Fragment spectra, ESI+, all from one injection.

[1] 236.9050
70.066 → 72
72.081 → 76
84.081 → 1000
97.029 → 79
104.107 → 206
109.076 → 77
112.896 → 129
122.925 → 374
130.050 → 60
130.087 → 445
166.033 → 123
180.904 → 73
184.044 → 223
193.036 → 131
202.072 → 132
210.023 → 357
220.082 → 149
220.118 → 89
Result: No confident formula. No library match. Elutes at 0.2 min.

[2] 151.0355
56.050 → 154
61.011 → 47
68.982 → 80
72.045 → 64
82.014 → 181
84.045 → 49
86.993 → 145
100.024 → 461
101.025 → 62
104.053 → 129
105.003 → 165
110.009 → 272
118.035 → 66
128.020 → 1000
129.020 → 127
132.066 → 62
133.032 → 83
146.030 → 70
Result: Probably not a sample metabolite as such: magnesium adduct ion, MgC5H7N2O2+. This scan alone may not settle the call. Confidence 0.77. Elutes at 0.2 min.

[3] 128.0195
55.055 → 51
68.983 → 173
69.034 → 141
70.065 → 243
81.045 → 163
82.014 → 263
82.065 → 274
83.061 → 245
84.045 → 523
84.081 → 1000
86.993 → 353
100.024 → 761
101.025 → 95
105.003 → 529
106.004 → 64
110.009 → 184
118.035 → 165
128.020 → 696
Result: Probably not a sample metabolite as such: magnesium adduct ion, MgC3H6NO3+. This scan alone may not settle the call. Confidence 0.90. Elutes at 0.2 min.

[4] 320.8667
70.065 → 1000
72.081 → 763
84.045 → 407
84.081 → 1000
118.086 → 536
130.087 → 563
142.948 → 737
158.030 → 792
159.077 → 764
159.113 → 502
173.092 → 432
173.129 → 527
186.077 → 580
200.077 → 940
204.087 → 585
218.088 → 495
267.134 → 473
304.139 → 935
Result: Small ions: 118.086 C5H12NO2+, 84.081 C5H10N+, 84.045 C4H6NO+, 72.081 C4H10N+, 70.065 C4H8N+. Commonly read as 84.081 (lysine or pipecolate immonium), 84.045 (glutamate or glutamine fragment), 70.065 (proline immonium), though other structures fit. No confident formula. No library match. Elutes at 0.3 min.

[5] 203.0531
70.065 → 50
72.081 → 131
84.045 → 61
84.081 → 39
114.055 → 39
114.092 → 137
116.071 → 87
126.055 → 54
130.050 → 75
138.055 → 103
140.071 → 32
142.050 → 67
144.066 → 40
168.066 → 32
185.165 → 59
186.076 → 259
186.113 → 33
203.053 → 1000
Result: Small ions: 138.055 C7H8NO2+, 130.050 C5H8NO3+, 126.055 C6H8NO2+, 84.045 C4H6NO+. Commonly read as 84.045 (glutamate or glutamine fragment), though other structures fit. No confident formula. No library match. Elutes at 0.3 min.

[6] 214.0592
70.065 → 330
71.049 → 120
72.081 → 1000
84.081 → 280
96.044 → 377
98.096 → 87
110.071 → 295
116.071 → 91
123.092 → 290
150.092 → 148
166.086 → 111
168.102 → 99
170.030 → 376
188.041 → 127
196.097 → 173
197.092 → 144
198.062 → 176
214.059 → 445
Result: Tentative composition C6H13KN3O3+. Confidence 0.72. Elutes at 0.3 min.
Assigned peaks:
  m/z 214.059 C6H13KN3O3+ (precursor)
  m/z 116.071 C5H10NO2+ (CH3KN2O lost)
  m/z 110.071 C5H8N3+
  m/z 98.096 C6H12N+
  m/z 96.044 C5H6NO+
  m/z 84.081 C5H10N+
  m/z 72.081 C4H10N+
  m/z 71.049 C4H7O+
  m/z 70.065 C4H8N+
Ranked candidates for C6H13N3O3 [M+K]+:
  Citrulline, NC(=O)NCCCC(N)C(=O)O: 0.27
  other: 0.73

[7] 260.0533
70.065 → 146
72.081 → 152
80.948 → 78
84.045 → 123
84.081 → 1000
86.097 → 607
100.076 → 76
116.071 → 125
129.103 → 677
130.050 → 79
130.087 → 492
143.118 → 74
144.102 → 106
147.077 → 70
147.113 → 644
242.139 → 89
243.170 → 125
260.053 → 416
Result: Tentative composition C6H15NO8P+. This scan alone may not settle the call. Confidence 0.82. Elutes at 0.3 min.
Assigned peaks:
  m/z 260.053 C6H15NO8P+ (precursor)
  m/z 130.087 C6H12NO2+
  m/z 130.050 C5H8NO3+
  m/z 116.071 C5H10NO2+
  m/z 100.076 C5H10NO+
  m/z 86.097 C5H12N+
  m/z 84.081 C5H10N+
  m/z 84.045 C4H6NO+
  m/z 72.081 C4H10N+
  m/z 70.065 C4H8N+

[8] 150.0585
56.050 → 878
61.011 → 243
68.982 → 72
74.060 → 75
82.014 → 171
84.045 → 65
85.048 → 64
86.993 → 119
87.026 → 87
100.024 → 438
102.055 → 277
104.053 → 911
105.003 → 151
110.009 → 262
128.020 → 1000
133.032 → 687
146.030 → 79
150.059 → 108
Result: Best structure, with high confidence: Methionine, CSCCC(N)C(=O)O (C5H11NO2S, [M+H]+). Class: Carboxylic acids and derivatives. Confidence 0.92. Elutes at 0.3 min.
Assigned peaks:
  m/z 150.059 C5H12NO2S+ (precursor)
  m/z 133.032 C5H9O2S+ (NH3 lost)
  m/z 104.053 C4H10NS+ (CH2O2 lost)
  m/z 102.055 C4H8NO2+ (CH4S lost)
  m/z 87.026 C4H7S+ (CH5NO2 lost)
  m/z 84.045 C4H6NO+ (CH6OS lost)
  m/z 74.060 C3H8NO+ (C2H4OS lost)
  m/z 61.011 C2H5S+ (C3H7NO2 lost)
  m/z 56.050 C3H6N+ (C2H6O2S lost)
Ranked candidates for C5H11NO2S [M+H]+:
  Methionine, CSCCC(N)C(=O)O: 0.92
  other: 0.08

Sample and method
Sample origin: Homo sapiens
Acquired on: Q Exactive
Study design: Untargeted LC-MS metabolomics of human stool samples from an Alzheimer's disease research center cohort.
Material: stool
Study: U19 Stanford ADRC Samples
Repository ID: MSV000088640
